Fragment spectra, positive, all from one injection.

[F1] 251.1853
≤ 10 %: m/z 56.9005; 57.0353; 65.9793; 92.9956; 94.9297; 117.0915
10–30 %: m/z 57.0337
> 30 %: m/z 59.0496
[M+H]+ of C12H26O5; a weak lead is Tetrapropylene glycol, CC(O)COC(C)COC(C)COC(C)CO or something close to it. Class: Organooxygen compounds. Observed at 626 s. Energy setting: 35.
Annotated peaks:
  57.0337 = C3H5O+
  59.0496 = C3H7O+
  117.0915 = C6H13O2+
Ranked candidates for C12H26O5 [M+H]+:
  Tetrapropylene glycol, CC(O)COC(C)COC(C)COC(C)CO, p=0.32
  CC(O)COCC(C)OC(C)COCC(C)O, p=0.07
  1-[2-[2-(2-hydroxypropoxy)propoxy]propoxy]propan-2-ol, CC(O)COCC(C)OCC(C)OCC(C)O, p=0.06
  3-[3-[3-(3-hydroxypropoxy)propoxy]propoxy]propan-1-ol, OCCCOCCCOCCCOCCCO, p=0.04
  none of these, p=0.51

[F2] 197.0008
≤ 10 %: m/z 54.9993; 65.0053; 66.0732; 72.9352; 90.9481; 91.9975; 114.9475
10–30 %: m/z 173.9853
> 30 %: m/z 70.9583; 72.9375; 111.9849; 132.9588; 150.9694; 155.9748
Reads as inorganic or metal-containing ion. Observed at 635 s. Energy setting: 35.

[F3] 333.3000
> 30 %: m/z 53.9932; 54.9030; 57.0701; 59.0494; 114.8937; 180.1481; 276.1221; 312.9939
Tentative composition C19H41O4+. Some main peaks are unassigned, so the spectrum may be mixed. Observed at 866 s. Energy setting: 35.

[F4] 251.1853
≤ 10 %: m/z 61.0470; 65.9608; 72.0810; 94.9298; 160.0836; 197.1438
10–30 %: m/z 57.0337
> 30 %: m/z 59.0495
[M+H]+ of C12H26O5; best candidate, uncertain: Tetrapropylene glycol, CC(O)COC(C)COC(C)COC(C)CO. Class: Organooxygen compounds. Observed at 765 s. Energy setting: 35.
Annotated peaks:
  57.0337 = C3H5O+
  59.0495 = C3H7O+
Ranked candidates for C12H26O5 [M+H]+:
  Tetrapropylene glycol, CC(O)COC(C)COC(C)COC(C)CO, p=0.50
  CC(O)COC(C)COCC(C)OCC(C)O, p=0.06
  1-[2-[2-(2-hydroxypropoxy)propoxy]propoxy]propan-2-ol, CC(O)COCC(C)OCC(C)OCC(C)O, p=0.05
  CC(O)COCC(C)OC(C)COCC(C)O, p=0.05
  3-[3-[3-(3-hydroxypropoxy)propoxy]propoxy]propan-1-ol, OCCCOCCCOCCCOCCCO, p=0.05
  none of these, p=0.29

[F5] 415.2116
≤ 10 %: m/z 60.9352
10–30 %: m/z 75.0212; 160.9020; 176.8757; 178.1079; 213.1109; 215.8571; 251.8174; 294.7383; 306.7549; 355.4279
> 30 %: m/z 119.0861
Tentative composition C24H31O6+. Some main peaks are unassigned, so the spectrum may be mixed. Observed at 558 s. Energy setting: 35.

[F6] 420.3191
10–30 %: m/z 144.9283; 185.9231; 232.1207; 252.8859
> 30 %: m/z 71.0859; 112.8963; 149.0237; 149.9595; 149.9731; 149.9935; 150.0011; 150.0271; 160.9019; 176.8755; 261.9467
Ion formula C26H43O4+; adduct and structure open. The selected precursor is its M+1 isotope peak. Observed at 560 s. Energy setting: 35.

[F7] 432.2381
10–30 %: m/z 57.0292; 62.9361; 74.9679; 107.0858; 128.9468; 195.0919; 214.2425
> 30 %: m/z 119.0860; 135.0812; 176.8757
Tentative composition C24H34NO6+. This scan alone may not settle the call. Observed at 705 s. Energy setting: 35.
Annotated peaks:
  107.0858 = C8H11+
  119.0860 = C9H11+
  135.0812 = C9H11O+

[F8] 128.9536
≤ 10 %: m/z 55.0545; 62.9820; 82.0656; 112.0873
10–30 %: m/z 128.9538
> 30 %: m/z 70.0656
Unassigned. Observed at 515 s. Energy setting: 35.

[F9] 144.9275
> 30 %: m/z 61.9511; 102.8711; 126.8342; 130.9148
Reads as inorganic or metal-containing ion. Observed at 675 s. Energy setting: 35.

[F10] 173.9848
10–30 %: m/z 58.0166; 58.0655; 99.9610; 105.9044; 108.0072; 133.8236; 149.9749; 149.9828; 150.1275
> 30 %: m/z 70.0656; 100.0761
No confident match or formula. The spectrum may be mixed. Observed at 515 s. Energy setting: 35.

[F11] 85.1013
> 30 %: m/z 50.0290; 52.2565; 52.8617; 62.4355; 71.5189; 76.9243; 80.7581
Ion formula C6H13+; adduct and structure open. May be an in-source fragment. Some main peaks are unassigned, so the spectrum may be mixed. Observed at 700 s. Energy setting: 35.

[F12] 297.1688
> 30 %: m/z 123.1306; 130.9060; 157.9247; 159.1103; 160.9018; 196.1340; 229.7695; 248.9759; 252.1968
Tentative composition C16H25O5+. This ion alone may not settle the call. Some main peaks are unassigned, so the spectrum may be mixed. Observed at 1005 s. Energy setting: 35.

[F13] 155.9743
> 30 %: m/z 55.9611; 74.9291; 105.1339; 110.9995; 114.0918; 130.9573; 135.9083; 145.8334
Reads as inorganic or metal-containing ion. Observed at 602 s. Energy setting: 35.

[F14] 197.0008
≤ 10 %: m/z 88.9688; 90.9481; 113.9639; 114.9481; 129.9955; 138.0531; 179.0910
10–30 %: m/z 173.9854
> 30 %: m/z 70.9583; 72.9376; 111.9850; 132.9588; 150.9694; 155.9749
Reads as inorganic or metal-containing ion. Observed at 516 s. Energy setting: 35.

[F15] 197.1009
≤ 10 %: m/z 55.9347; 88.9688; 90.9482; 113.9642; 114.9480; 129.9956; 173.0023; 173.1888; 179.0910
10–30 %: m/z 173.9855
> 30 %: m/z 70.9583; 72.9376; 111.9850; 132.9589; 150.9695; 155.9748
Ion formula C6H14N4NaO2+; adduct and structure open. This ion alone may not settle the call. Some main peaks are unassigned, so the spectrum may be mixed. The spectrum may be mixed. Observed at 518 s. Energy setting: 35.

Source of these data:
Organism or sample type: Vibrio cholerae
Instrument: Thermo Fusion Orbitrap
Sample: strain: N16961 background; method: hilic pos; material: bacterial cells; factor: mutanat; sample source: Bacterial origin
Study: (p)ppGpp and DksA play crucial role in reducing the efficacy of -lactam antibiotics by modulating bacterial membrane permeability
